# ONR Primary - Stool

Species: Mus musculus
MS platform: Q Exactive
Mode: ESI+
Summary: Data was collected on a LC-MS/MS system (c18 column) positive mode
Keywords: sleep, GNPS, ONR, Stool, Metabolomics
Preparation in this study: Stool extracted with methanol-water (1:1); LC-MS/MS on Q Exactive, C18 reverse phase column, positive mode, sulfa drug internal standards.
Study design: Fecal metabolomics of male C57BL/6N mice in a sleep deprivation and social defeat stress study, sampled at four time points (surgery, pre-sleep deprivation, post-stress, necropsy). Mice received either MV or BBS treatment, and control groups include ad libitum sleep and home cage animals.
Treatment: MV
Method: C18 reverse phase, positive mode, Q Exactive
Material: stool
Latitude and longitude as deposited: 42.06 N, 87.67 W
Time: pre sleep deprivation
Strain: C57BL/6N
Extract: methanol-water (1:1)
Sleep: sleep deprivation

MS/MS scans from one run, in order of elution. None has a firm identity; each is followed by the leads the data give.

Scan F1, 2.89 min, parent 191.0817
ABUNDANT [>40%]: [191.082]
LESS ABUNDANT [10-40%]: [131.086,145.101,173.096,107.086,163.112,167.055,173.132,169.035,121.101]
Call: Ion formula probably C10H11N2O2+. A better scan would help confirm this.

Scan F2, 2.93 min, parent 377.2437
ABUNDANT [>40%]: [84.081,377.245,230.154,248.164,130.086]
LESS ABUNDANT [10-40%]: [332.224]
LOW ABUNDANCE [<10%]: [70.065,120.081,86.096,136.076]
Call: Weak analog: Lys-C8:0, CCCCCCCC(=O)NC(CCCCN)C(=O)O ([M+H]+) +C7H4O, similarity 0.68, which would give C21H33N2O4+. Tentative formulas, best first: C21H33N2O4+ (83% of fragment height). If right, neutral C21H32N2O4, [M+H]+. Assuming C21H33N2O4+: peaks explained: 248.164 C15H22NO2+, 230.154 C15H20NO+, 130.086 C6H12NO2+, 120.081 C8H10N+, 84.081 C5H10N+, 70.065 C4H8N+.

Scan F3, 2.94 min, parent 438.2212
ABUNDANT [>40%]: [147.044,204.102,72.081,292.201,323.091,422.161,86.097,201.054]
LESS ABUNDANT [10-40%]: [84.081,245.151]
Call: Low-mass fragments fit 86.097 C5H12N+, 84.081 C5H10N+, 72.081 C4H10N+. Commonly read as 86.097 (leucine or isoleucine immonium), 84.081 (lysine or pipecolate immonium), though other structures fit.

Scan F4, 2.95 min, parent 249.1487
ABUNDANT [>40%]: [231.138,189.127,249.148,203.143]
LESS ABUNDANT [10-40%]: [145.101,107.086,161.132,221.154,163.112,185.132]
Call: Losses from the precursor: H2O to 231.138, CO to 221.154, CH2O2 to 203.143, C2H4O2 to 189.127. Low-mass fragments fit 163.112 C11H15O+, 161.132 C12H17+, 145.101 C11H13+, 107.086 C8H11+.

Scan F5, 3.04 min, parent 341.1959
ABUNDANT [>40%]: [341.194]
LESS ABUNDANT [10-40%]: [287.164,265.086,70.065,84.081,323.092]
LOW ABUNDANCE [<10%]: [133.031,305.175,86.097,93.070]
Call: Losses from the precursor: 2 H2O to 305.175, 3 H2O to 287.164. Low-mass fragments fit 93.070 C7H9+, 86.097 C5H12N+, 84.081 C5H10N+, 70.065 C4H8N+. Commonly read as 86.097 (leucine or isoleucine immonium), 84.081 (lysine or pipecolate immonium), 70.065 (proline immonium), though other structures fit.

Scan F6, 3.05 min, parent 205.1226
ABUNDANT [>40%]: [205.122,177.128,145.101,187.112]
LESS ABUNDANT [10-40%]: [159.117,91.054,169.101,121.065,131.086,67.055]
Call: Losses from the precursor: H2O to 187.112, CO to 177.128, CH2O2 to 159.117, C2H4O2 to 145.101. Low-mass fragments fit 159.117 C12H15+, 145.101 C11H13+, 131.086 C10H11+, 121.065 C8H9O+, 91.054 C7H7+, 67.055 C5H7+. Commonly read as 91.054 (benzyl or tropylium), though other structures fit.

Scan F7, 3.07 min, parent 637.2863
ABUNDANT [>40%]: [452.218 [C25H30N3O5+],311.138 [C18H19N2O3+],306.152,166.086 [C9H12NO2+],140.071 [C7H10NO2+],164.071 [C9H10NO2+],305.149 [C16H21N2O4+]]
LESS ABUNDANT [10-40%]: [148.076 [C9H10NO+],313.155 [C18H21N2O3+],287.139 [C16H19N2O3+]]
Call: Ion formula probably C33H41N4O9+. Estimated probability 0.74.

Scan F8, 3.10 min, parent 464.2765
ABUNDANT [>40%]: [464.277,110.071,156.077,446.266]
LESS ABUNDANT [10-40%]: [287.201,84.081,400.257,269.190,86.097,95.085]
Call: Tentative formulas, best first: C24H38N3O6+ (89% of fragment height); C25H34N7O2+ (93% of fragment height). Losses from the precursor: H2O to 446.266. Low-mass fragments fit 110.071 C5H8N3+, 95.085 C7H11+, 86.097 C5H12N+, 84.081 C5H10N+. Commonly read as 110.071 (histidine immonium), 86.097 (leucine or isoleucine immonium), 84.081 (lysine or pipecolate immonium), though other structures fit.

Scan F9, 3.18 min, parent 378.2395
ABUNDANT [>40%]: [86.097 [C5H12N+],185.165 [C10H21N2O+],72.081 [C4H10N+]]
LESS ABUNDANT [10-40%]: [213.160 [C11H21N2O2+],120.081 [C8H10N+],84.081 [C5H10N+],260.165 [C16H22NO2+]]
LOW ABUNDANCE [<10%]: [70.065 [C4H8N+],166.087 [C9H12NO2+],309.253]
Call: Tentatively Leu-Val-Phe, CC(C)CC(N)C(=O)NC(C(=O)NC(Cc1ccccc1)C(=O)O)C(C)C or a related isomer (C20H31N3O4, [M+H]+). Likely class: Polypeptides. Estimated probability 0.52.
Chance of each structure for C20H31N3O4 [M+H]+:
- Leu-Val-Phe, CC(C)CC(N)C(=O)NC(C(=O)NC(Cc1ccccc1)C(=O)O)C(C)C (0.18)
- Ile-Val-Phe, CCC(C)C(N)C(=O)NC(C(=O)NC(Cc1ccccc1)C(=O)O)C(C)C (0.09)
- Val-Ile-Phe, CCC(C)C(NC(=O)C(N)C(C)C)C(=O)NC(Cc1ccccc1)C(=O)O (0.03)
- none of these (0.70)

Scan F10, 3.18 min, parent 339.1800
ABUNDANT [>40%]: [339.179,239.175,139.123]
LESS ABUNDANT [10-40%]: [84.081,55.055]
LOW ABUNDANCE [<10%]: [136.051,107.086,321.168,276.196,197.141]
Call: Low-mass fragments fit 139.123 C8H15N2+, 107.086 C8H11+, 84.081 C5H10N+, 55.055 C4H7+. Commonly read as 84.081 (lysine or pipecolate immonium), though other structures fit.

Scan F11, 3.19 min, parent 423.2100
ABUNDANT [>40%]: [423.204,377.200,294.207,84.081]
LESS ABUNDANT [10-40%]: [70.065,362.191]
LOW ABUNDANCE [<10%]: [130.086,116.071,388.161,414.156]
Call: Low-mass fragments fit 130.086 C6H12NO2+, 116.071 C5H10NO2+, 84.081 C5H10N+, 70.065 C4H8N+. Commonly read as 84.081 (lysine or pipecolate immonium), 70.065 (proline immonium), though other structures fit.

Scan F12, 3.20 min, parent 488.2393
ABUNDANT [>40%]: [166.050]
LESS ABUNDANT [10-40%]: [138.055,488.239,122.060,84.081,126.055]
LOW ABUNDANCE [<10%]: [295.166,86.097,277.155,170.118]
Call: Tentative formulas, best first: C25H34N3O7+ (97% of fragment height). If right, neutral C25H33N3O7, [M+H]+. Assuming C25H34N3O7+: assigned ions: 295.166 C15H23N2O4+, 277.155 C15H21N2O3+, 170.118 C9H16NO2+, 166.050 C8H8NO3+, 138.055 C7H8NO2+, 126.055 C6H8NO2+, 122.060 C7H8NO+, 86.097 C5H12N+, 84.081 C5H10N+.

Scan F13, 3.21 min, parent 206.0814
ABUNDANT [>40%]: [146.060 [C9H8NO+ loss of C2H4O2]]
LESS ABUNDANT [10-40%]: [145.101,159.117]
LOW ABUNDANCE [<10%]: [174.055 [C10H8NO2+ loss of CH4O],91.054 [C7H7+],105.070 [C8H9+],107.085 [C8H11+ loss of C3HNO3],147.117,161.097,119.086 [C9H11+ loss of C2HNO3]]
Call: Likely formula C11H11NO3 ([M+H]+, ion C11H12NO3+). Estimated probability 0.83.

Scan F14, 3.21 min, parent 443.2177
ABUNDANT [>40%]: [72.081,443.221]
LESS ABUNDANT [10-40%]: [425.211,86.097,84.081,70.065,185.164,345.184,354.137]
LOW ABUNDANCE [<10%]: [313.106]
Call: Low-mass fragments fit 86.097 C5H12N+, 84.081 C5H10N+, 72.081 C4H10N+, 70.065 C4H8N+. Commonly read as 86.097 (leucine or isoleucine immonium), 84.081 (lysine or pipecolate immonium), though other structures fit.

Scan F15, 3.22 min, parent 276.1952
ABUNDANT [>40%]: [276.196 [precursor]]
LESS ABUNDANT [10-40%]: [176.143 [C12H18N+]]
LOW ABUNDANCE [<10%]: [119.086 [C9H11+],84.081 [C5H10N+],93.070 [C7H9+],145.101 [C11H13+],91.054 [C7H7+],55.055 [C4H7+],147.117 [C11H15+],133.101 [C10H13+]]
Call: Likely formula C17H25NO2 ([M+H]+, ion C17H26NO2+). Estimated probability 0.70.

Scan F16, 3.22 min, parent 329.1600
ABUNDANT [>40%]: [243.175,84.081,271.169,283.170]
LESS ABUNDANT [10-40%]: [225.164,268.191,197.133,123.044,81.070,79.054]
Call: Low-mass fragments fit 123.044 C7H7O2+, 84.081 C5H10N+, 81.070 C6H9+, 79.054 C6H7+. Commonly read as 84.081 (lysine or pipecolate immonium), though other structures fit.

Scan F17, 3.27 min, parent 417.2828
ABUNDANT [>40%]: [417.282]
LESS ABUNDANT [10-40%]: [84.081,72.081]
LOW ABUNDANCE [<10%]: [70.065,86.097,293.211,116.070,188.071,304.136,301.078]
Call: Low-mass fragments fit 116.070 C5H10NO2+, 86.097 C5H12N+, 84.081 C5H10N+, 72.081 C4H10N+, 70.065 C4H8N+. Commonly read as 86.097 (leucine or isoleucine immonium), 84.081 (lysine or pipecolate immonium), 70.065 (proline immonium), though other structures fit.

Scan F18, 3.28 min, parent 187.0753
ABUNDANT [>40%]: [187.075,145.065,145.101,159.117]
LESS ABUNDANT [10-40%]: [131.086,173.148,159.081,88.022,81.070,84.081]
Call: Losses from the precursor: CO to 159.081, C2H2O to 145.065. Low-mass fragments fit 131.086 C10H11+, 84.081 C5H10N+, 81.070 C6H9+. Commonly read as 84.081 (lysine or pipecolate immonium), though other structures fit.

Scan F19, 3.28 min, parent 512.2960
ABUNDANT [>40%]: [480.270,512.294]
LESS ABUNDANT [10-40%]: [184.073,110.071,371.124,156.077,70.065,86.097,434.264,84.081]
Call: Tentative formulas, best first: C25H42N3O8+ (74% of fragment height). Losses from the precursor: CH4O to 480.270. Low-mass fragments fit 110.071 C5H8N3+, 86.097 C5H12N+, 84.081 C5H10N+, 70.065 C4H8N+. Commonly read as 110.071 (histidine immonium), 70.065 (proline immonium), though other structures fit.

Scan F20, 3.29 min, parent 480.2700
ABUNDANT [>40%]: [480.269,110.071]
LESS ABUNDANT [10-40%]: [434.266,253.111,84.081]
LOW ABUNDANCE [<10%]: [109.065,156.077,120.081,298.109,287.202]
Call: Losses from the precursor: CH2O2 to 434.266. Low-mass fragments fit 120.081 C8H10N+, 110.071 C5H8N3+, 109.065 C7H9O+, 84.081 C5H10N+. Commonly read as 110.071 (histidine immonium), 84.081 (lysine or pipecolate immonium), though other structures fit.

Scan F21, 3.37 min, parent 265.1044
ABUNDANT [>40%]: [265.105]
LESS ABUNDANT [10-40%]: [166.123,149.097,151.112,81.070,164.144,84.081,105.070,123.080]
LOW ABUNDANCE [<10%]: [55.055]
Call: Low-mass fragments fit 151.112 C10H15O+, 149.097 C10H13O+, 123.080 C8H11O+, 105.070 C8H9+, 84.081 C5H10N+, 81.070 C6H9+, 55.055 C4H7+. Commonly read as 84.081 (lysine or pipecolate immonium), though other structures fit.

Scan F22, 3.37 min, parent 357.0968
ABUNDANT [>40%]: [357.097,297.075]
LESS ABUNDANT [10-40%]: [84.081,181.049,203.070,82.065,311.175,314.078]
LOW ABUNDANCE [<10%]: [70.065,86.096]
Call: Losses from the precursor: C2H4O2 to 297.075. Low-mass fragments fit 86.096 C5H12N+, 84.081 C5H10N+, 82.065 C5H8N+, 70.065 C4H8N+. Commonly read as 84.081 (lysine or pipecolate immonium), though other structures fit.

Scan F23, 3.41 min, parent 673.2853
ABUNDANT [>40%]: [361.116 [C19H18N2NaO4+],205.071,501.186]
LESS ABUNDANT [10-40%]: [204.064 [C9H11NNaO3+],344.175,641.261 [C33H38N4NaO8+ loss of CH4O],163.061,329.148 [C16H22N2NaO4+],319.105 [C17H16N2NaO3+],673.283 [precursor]]
Call: Likely formula C34H42N4O9 ([M+Na]+, ion C34H42N4NaO9+). A better scan would help confirm this. Estimated probability 0.72.

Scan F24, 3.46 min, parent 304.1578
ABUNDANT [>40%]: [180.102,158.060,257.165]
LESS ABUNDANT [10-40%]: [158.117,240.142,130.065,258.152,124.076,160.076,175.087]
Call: Losses from the precursor: CH2O2 to 258.152, CH2O2 + H2O to 240.142. Low-mass fragments fit 130.065 C9H8N+, 124.076 C7H10NO+. Commonly read as 130.065 (indole methylene), though other structures fit.

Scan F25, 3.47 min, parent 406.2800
ABUNDANT [>40%]: [104.071]
LESS ABUNDANT [10-40%]: [84.081,86.061]
LOW ABUNDANCE [<10%]: [137.060 [C8H9O2+],70.065,132.029,180.146,67.055 [C5H7+],112.081,55.055 [C4H7+]]
Call: Ion formula probably C20H40NO7+. Another ion of the same compound would help confirm this. Estimated probability 0.69.

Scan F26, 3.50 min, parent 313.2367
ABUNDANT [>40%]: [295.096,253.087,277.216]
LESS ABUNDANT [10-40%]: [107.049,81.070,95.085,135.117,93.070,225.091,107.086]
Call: Losses from the precursor: 2 H2O to 277.216. Low-mass fragments fit 135.117 C10H15+, 107.086 C8H11+, 107.049 C7H7O+, 95.085 C7H11+, 93.070 C7H9+, 81.070 C6H9+.

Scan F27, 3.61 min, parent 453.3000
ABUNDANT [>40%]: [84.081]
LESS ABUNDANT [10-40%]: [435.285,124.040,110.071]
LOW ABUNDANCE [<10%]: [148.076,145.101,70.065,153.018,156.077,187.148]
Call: Low-mass fragments fit 145.101 C11H13+, 124.040 C6H6NO2+, 110.071 C5H8N3+, 84.081 C5H10N+, 70.065 C4H8N+. Commonly read as 84.081 (lysine or pipecolate immonium), though other structures fit.

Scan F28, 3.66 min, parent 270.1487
ABUNDANT [>40%]: [168.081 [C12H10N+],210.128 [C15H16N+ loss of C2H4O2],252.160,270.145]
LESS ABUNDANT [10-40%]: [224.143 [C16H18N+ loss of CH2O2],110.071,182.096 [C13H12N+ loss of C4H8O2],84.081 [C5H10N+],225.103,130.065 [C9H8N+]]
Call: Composition C17H20NO2+; not identified further. A better scan would help confirm this. Estimated probability 0.97.

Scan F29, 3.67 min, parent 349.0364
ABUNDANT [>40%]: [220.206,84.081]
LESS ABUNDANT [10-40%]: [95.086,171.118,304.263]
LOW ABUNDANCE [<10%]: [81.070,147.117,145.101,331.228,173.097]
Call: Composition C12H14KN4O4S+; not identified further. Another ion of the same compound would help confirm this.

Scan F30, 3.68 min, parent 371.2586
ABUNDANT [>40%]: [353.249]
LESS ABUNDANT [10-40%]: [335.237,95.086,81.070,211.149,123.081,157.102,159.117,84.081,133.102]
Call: Losses from the precursor: H2O to 353.249, 2 H2O to 335.237. Low-mass fragments fit 159.117 C12H15+, 157.102 C12H13+, 133.102 C10H13+, 123.081 C8H11O+, 95.086 C7H11+, 84.081 C5H10N+, 81.070 C6H9+. Commonly read as 84.081 (lysine or pipecolate immonium), though other structures fit.

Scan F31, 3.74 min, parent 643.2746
ABUNDANT [>40%]: [335.137 [C18H20N2NaO3+],599.284 [C32H40N4NaO6+ loss of CO2]]
LESS ABUNDANT [10-40%]: [163.060 [C6H11O5+],313.151,329.146]
LOW ABUNDANCE [<10%]: [458.204 [C25H29N3NaO4+],84.081 [C5H10N+],86.097 [C5H12N+],81.002,83.090]
Call: Likely formula C33H40N4O8 ([M+Na]+, ion C33H40N4NaO8+). A better scan would help confirm this. Estimated probability 0.72.

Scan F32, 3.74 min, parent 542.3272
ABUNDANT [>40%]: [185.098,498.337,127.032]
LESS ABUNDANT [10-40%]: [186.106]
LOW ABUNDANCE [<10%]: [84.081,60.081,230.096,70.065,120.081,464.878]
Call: Losses from the precursor: CO2 to 498.337. Low-mass fragments fit 120.081 C8H10N+, 84.081 C5H10N+, 70.065 C4H8N+, 60.081 C3H10N+.

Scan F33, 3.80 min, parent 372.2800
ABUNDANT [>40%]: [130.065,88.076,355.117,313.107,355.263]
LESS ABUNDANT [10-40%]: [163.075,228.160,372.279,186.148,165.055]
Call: Low-mass fragments fit 130.065 C9H8N+, 88.076 C4H10NO+. Commonly read as 130.065 (indole methylene), though other structures fit.

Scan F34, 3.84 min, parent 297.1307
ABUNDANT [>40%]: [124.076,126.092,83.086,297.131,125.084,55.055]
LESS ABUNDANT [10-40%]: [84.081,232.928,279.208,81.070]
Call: Low-mass fragments fit 124.076 C7H10NO+, 84.081 C5H10N+, 83.086 C6H11+, 81.070 C6H9+, 55.055 C4H7+. Commonly read as 84.081 (lysine or pipecolate immonium), though other structures fit.
